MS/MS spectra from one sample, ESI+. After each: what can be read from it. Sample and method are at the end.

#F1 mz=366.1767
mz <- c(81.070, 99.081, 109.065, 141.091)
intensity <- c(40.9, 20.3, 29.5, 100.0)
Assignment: Formula candidates: C15H28NO9+ (77% of fragment height). If C15H28NO9+: fragment formulas: 141.091 C8H13O2+, 109.065 C7H9O+, 99.081 C6H11O+, 81.070 C6H9+. Retention 298 s.

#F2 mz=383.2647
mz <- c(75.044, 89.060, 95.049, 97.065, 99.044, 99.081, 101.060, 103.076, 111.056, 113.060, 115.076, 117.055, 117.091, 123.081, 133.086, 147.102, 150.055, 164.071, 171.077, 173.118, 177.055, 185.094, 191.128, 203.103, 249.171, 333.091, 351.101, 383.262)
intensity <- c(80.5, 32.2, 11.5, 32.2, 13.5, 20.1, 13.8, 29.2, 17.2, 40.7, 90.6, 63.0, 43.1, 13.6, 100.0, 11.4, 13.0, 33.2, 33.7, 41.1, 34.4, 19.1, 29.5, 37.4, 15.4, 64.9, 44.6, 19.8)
ann <- c("C3H7O2+", "C4H9O2+", "C6H7O+", "C6H9O+", "C5H7O2+", "C6H11O+", "C5H9O2+", "C5H11O2+", NA, "C6H9O2+", "C6H11O2+", "C5H9O3+", "C6H13O2+", "C8H11O+", "C6H13O3+", "C7H15O3+", NA, NA, NA, "C9H17O3+", NA, NA, "C9H19O4+", NA, "C12H25O5+", NA, NA, "precursor")
Assignment: Likely formula C18H38O8 ([M+H]+, ion C18H39O8+). Retention 312 s.

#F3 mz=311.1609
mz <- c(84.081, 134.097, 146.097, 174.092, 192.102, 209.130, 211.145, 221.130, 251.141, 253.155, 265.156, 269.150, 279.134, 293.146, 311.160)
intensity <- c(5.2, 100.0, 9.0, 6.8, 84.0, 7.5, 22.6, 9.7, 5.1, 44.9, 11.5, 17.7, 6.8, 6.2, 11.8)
ann <- c("C5H10N+", "C9H12N+", "C10H12N+", "C11H12NO+", "C11H14NO2+", "C11H17N2O2+", "C11H19N2O2+", "C12H17N2O2+ (C3H6O3 lost)", NA, "C13H21N2O3+ (C2H2O2 lost)", "C14H21N2O3+ (CH2O2 lost)", "C13H21N2O4+ (C2H2O lost)", "C14H19N2O4+ (CH4O lost)", NA, "precursor")
Assignment: Best ion formula, uncertain: C15H23N2O5+. Retention 310 s.

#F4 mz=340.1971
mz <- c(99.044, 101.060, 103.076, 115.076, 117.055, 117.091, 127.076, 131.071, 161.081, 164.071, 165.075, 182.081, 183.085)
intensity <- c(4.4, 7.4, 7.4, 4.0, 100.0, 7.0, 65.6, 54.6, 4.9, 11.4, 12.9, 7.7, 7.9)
ann <- c("C5H7O2+", "C5H9O2+", "C5H11O2+", "C6H11O2+", "C5H9O3+", "C6H13O2+", "C7H11O2+", "C6H11O3+", "C7H13O4+", "C9H10NO2+", NA, "C9H12NO3+", NA)
Assignment: Likely formula C14H26O8 ([M+NH4]+, ion C14H30NO8+). Retention 323 s.

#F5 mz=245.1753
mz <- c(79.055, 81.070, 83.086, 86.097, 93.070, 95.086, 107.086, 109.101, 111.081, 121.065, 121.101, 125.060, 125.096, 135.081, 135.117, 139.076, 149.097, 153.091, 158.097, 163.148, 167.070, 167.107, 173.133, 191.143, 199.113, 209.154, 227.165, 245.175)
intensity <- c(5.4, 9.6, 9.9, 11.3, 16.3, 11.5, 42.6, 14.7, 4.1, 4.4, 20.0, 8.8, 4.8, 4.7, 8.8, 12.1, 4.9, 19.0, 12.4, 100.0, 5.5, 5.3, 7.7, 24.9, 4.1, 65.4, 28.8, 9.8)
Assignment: Mass differences fit H2O to 227.165, 2 H2O to 209.154, 3 H2O to 191.143. By mass alone: 158.097 C11H12N+, 109.101 C8H13+, 95.086 C7H11+, 86.097 C5H12N+, 83.086 C6H11+, 81.070 C6H9+. Retention 292 s.

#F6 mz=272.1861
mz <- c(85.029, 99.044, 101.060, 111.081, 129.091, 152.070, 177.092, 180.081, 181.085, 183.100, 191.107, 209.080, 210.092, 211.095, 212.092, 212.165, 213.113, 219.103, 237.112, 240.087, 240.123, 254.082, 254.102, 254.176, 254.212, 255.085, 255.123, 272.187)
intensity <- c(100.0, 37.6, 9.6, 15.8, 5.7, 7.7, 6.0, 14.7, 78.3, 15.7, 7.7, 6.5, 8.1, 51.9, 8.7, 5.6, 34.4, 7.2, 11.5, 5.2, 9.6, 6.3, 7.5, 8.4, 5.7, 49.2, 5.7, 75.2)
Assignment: Best ion formula, uncertain: C14H26NO4+. Retention 290 s.

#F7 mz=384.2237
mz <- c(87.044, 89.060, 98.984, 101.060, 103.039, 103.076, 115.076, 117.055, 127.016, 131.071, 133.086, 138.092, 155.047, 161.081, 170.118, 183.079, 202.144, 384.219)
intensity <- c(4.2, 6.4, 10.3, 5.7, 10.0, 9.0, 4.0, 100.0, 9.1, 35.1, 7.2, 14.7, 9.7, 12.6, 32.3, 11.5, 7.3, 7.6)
ann <- c("C4H7O2+", "C4H9O2+", NA, "C5H9O2+", "C4H7O3+", "C5H11O2+", "C6H11O2+", "C5H9O3+", NA, "C6H11O3+", "C6H13O3+", NA, NA, "C7H13O4+", "C9H16NO2+", NA, "C10H20NO3+", "precursor")
Assignment: The ion is C16H34NO9+. A better scan would help confirm this. Retention 319 s.

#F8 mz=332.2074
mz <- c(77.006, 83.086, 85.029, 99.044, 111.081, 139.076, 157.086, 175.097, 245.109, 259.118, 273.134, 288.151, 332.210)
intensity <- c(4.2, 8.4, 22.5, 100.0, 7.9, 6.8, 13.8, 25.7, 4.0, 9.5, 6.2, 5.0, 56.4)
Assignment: Formula candidates: C16H30NO6+ (80% of fragment height). If C16H30NO6+: main product ions: 273.134 C13H21O6+, 259.118 C12H19O6+, 175.097 C8H15O4+, 157.086 C8H13O3+, 139.076 C8H11O2+, 111.081 C7H11O+, 99.044 C5H7O2+, 85.029 C4H5O2+, 83.086 C6H11+. Retention 289 s.

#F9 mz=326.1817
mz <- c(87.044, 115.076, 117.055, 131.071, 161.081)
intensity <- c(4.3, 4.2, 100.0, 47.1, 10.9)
ann <- c("C4H7O2+", "C6H11O2+", "C5H9O3+", "C6H11O3+", "C7H13O4+")
Assignment: Tentatively COC(=O)CCOCCOCCOCCOCC(=O)OC or a related isomer (C13H24O8, [M+NH4]+). Retention 307 s.
Ranked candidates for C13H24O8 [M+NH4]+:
COC(=O)CCOCCOCCOCCOCC(=O)OC (0.18)
COC(=O)COCCOCCOCCOCCOCC=O (0.15)
COC(=O)CCOCCOCCOCCOCCC(=O)O (0.04)
none of these (0.63)

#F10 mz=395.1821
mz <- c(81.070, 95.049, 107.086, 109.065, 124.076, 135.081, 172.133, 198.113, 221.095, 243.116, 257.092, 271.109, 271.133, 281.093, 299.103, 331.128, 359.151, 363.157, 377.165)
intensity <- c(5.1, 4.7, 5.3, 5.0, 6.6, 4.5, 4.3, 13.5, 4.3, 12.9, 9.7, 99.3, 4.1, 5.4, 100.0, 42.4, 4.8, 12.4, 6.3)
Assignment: Best ion formula, uncertain: C19H27N2O7+. Another ion of the same compound would help confirm this. Retention 301 s.

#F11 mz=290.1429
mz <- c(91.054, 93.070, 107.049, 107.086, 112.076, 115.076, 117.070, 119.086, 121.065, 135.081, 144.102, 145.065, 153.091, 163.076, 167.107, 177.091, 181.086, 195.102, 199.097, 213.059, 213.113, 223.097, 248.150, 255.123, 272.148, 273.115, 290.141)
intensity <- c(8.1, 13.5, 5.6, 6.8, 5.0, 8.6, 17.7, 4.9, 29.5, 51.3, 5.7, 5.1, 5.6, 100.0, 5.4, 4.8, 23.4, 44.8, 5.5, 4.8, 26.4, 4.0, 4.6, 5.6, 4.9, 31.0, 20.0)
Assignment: Mass differences fit NH3 to 273.115. Formula candidates: C13H24NO4S+ (97% of fragment height). If C13H24NO4S+: peaks explained: 273.115 C13H21O4S+, 213.113 C11H17O4+, 213.059 C10H13O3S+, 199.097 C10H15O4+, 195.102 C11H15O3+, 181.086 C10H13O3+, 177.091 C11H13O2+, 167.107 C10H15O2+, 163.076 C10H11O2+, 153.091 C9H13O2+, 145.065 C10H9O+, 144.102 C7H14NO2+, 135.081 C9H11O+, 121.065 C8H9O+, 119.086 C9H11+, 117.070 C9H9+, 115.076 C6H11O2+, 112.076 C6H10NO+, 107.086 C8H11+, 107.049 C7H7O+, 93.070 C7H9+, 91.054 C7H7+. Retention 298 s.

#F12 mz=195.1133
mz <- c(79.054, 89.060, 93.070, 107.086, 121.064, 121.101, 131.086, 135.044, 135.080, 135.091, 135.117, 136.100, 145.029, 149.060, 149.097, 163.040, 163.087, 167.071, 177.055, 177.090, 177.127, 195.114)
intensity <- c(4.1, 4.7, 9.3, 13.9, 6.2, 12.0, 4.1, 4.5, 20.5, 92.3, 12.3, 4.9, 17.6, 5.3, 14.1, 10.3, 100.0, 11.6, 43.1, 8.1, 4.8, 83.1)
ann <- c("C6H7+", NA, "C7H9+", "C8H11+ (C2H4N2O2 lost)", "C8H9O+ (C2H6N2O lost)", "C9H13+ (CH2N2O2 lost)", NA, "C8H7O2+ (C2H8N2 lost)", "C9H11O+ (CH4N2O lost)", "C8H11N2+ (C2H4O2 lost)", NA, NA, NA, "C9H9O2+ (CH6N2 lost)", NA, NA, "C9H11N2O+ (CH4O lost)", NA, NA, NA, NA, "precursor")
Assignment: Best ion formula, uncertain: C10H15N2O2+. Retention 294 s.

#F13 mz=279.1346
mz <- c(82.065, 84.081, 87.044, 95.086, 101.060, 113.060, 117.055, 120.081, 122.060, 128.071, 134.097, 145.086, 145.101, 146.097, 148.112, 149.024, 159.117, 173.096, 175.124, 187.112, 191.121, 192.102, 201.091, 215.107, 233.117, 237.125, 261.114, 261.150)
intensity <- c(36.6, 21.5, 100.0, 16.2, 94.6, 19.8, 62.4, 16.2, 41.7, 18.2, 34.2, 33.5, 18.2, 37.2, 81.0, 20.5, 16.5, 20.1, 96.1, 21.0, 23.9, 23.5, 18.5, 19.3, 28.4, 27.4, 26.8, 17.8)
ann <- c("C5H8N+", "C5H10N+", "C4H7O2+", "C7H11+", "C5H9O2+", "C6H9O2+", "C5H9O3+", "C8H10N+", "C7H8NO+", "C6H10NO2+", "C9H12N+", "C7H13O3+", "C11H13+", "C10H12N+", "C10H14N+", "C8H5O3+", "C12H15+", "C12H13O+", "C11H15N2+", "C13H15O+ (CH4N2O3 lost)", NA, "C11H14NO2+ (C3H5NO2 lost)", "C13H13O2+ (CH6N2O2 lost)", NA, NA, "C12H17N2O3+ (C2H2O lost)", NA, NA)
Assignment: Best ion formula, uncertain: C14H19N2O4+. Another ion of the same compound would help confirm this. Retention 321 s.

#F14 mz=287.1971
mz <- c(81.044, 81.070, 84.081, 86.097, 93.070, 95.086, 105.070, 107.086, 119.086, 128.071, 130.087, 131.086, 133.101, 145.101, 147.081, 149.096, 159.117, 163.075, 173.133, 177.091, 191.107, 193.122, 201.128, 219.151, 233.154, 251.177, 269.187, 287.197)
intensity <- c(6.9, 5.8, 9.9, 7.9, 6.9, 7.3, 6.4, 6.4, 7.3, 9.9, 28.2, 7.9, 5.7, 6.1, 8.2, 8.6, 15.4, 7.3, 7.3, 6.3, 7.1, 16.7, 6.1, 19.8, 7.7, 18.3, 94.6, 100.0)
ann <- c("C4H5N2+", "C6H9+", "C5H10N+", "C5H12N+", "C7H9+", "C7H11+", "C8H9+", "C8H11+", "C9H11+", "C6H10NO2+", "C6H12NO2+", "C10H11+", "C10H13+", "C11H13+", "C10H11O+", "C10H13O+", "C12H15+", NA, "C13H17+", "C11H13O2+", "C12H15O2+ (C2H12N2O2 lost)", "C12H17O2+ (C2H10N2O2 lost)", NA, NA, NA, "C14H23N2O2+ (2 H2O lost)", "C14H25N2O3+ (H2O lost)", "precursor")
Assignment: Best ion formula, uncertain: C14H27N2O4+. A better scan would help confirm this. Retention 308 s.

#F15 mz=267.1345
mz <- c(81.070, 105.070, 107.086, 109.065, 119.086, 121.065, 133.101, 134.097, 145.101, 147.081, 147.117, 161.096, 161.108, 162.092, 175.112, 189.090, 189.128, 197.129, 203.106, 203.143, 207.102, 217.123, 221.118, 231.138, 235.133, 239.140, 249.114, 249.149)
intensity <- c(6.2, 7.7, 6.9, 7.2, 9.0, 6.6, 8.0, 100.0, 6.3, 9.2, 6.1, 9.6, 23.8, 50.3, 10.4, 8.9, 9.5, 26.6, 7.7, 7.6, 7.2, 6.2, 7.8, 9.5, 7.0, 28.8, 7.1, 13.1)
ann <- c("C6H9+", "C8H9+", "C8H11+", "C7H9O+", "C9H11+", "C8H9O+", "C10H13+", "C9H12N+", "C11H13+", "C10H11O+", "C11H15+", "C11H13O+", "C10H13N2+", "C10H12NO+", "C12H15O+ (CH4N2O3 lost)", "C12H13O2+ (CH6N2O2 lost)", NA, "C10H17N2O2+ (C3H2O2 lost)", NA, NA, "C12H15O3+ (CH4N2O lost)", NA, NA, NA, NA, "C12H19N2O3+ (CO lost)", NA, NA)
Assignment: Likely formula C13H18N2O4 ([M+H]+, ion C13H19N2O4+). A better scan would help confirm this. Retention 293 s.
Ranked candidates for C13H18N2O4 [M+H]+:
CC(=O)NC(CCCCn1cccc1C=O)C(=O)O (in silico) (0.18)
none of these (0.82)

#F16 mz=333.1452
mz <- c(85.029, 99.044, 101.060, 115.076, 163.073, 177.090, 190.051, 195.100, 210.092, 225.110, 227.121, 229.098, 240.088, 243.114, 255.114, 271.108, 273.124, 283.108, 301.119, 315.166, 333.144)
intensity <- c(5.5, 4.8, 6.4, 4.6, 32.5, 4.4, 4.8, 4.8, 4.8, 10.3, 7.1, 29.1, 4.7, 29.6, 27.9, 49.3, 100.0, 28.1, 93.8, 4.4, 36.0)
ann <- c("C4H5O2+", "C5H7O2+", "C5H9O2+", "C6H11O2+", NA, NA, "C10H8NO3+", NA, "C14H12NO+", NA, NA, "C13H13N2O2+", NA, "C14H15N2O2+ (C3H6O3 lost)", "C15H15N2O2+ (C2H6O3 lost)", "C15H15N2O3+ (C2H6O2 lost)", "C15H17N2O3+ (C2H4O2 lost)", "C16H15N2O3+ (CH6O2 lost)", "C16H17N2O4+ (CH4O lost)", NA, "precursor")
Assignment: Best ion formula, uncertain: C17H21N2O5+. This spectrum alone may not be enough to confirm it. Retention 311 s.

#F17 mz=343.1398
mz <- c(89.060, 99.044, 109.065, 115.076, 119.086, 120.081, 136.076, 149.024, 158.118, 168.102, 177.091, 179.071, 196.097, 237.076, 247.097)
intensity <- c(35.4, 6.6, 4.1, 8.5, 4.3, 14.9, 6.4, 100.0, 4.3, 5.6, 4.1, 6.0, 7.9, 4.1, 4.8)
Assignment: By mass alone: 168.102 C9H14NO2+, 136.076 C8H10NO+, 120.081 C8H10N+, 115.076 C6H11O2+, 99.044 C5H7O2+, 89.060 C4H9O2+. Retention 294 s.

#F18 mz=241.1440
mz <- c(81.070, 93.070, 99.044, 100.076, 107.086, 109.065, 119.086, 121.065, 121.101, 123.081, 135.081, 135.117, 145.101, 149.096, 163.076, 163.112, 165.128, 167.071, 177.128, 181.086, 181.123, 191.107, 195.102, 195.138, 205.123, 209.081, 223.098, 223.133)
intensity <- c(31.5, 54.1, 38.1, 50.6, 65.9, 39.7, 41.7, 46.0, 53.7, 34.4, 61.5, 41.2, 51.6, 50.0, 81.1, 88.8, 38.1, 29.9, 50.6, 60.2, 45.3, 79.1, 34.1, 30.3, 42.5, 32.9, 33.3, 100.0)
ann <- c("C6H9+", "C7H9+", "C5H7O2+", NA, "C8H11+", "C7H9O+", "C9H11+", "C8H9O+", "C9H13+", "C8H11O+", "C9H11O+", "C10H15+", "C11H13+ (C2H8O4 lost)", "C10H13O+ (C3H8O3 lost)", "C10H11O2+ (C3H10O2 lost)", "C11H15O+ (C2H6O3 lost)", "C11H17O+ (C2H4O3 lost)", "C9H11O3+ (C4H10O lost)", "C12H17O+ (CH2O2 + H2O lost)", "C10H13O3+ (C3H8O lost)", "C11H17O2+ (C2H4O2 lost)", "C12H15O2+ (CH6O2 lost)", "C11H15O3+ (C2H6O lost)", "C12H19O2+ (CH2O2 lost)", "C13H17O2+ (2 H2O lost)", NA, NA, "C13H19O3+ (H2O lost)")
Assignment: Likely formula C13H20O4 ([M+H]+, ion C13H21O4+). Retention 305 s.

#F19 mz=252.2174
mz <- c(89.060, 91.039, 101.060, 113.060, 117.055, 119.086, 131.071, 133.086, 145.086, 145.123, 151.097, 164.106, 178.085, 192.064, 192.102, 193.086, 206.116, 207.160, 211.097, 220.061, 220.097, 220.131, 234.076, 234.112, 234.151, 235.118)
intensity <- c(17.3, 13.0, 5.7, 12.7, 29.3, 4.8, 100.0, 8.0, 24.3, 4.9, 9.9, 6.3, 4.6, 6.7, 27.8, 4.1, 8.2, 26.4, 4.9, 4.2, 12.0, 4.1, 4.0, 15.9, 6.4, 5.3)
ann <- c("C4H9O2+", "C3H7O3+", "C5H9O2+", "C6H9O2+", "C5H9O3+", "C9H11+", "C6H11O3+", "C6H13O3+", NA, NA, "C6H15O4+", NA, NA, NA, NA, NA, NA, "C10H23O4+ (C2H7N lost)", NA, NA, NA, NA, NA, NA, NA, NA)
Assignment: Likely formula C12H26O4 ([M+NH4]+, ion C12H30NO4+). Retention 316 s.

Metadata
Source given for the study: environmental samples
Acquired on: Q Exactive
Sample: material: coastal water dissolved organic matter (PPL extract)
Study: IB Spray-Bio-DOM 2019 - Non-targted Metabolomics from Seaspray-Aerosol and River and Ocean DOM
